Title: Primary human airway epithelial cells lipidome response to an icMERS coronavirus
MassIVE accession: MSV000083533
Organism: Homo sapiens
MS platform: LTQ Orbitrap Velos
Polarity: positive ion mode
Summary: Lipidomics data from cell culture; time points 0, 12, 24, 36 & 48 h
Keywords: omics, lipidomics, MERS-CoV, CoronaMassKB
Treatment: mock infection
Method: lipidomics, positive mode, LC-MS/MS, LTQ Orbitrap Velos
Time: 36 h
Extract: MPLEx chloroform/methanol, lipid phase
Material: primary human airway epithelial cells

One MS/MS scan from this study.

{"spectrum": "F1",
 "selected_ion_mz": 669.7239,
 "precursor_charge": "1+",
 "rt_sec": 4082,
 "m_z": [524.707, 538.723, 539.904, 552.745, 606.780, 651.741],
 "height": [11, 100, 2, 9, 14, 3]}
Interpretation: Likely inorganic or metal-containing ion. This scan alone may not settle the call. (p = 0.78)
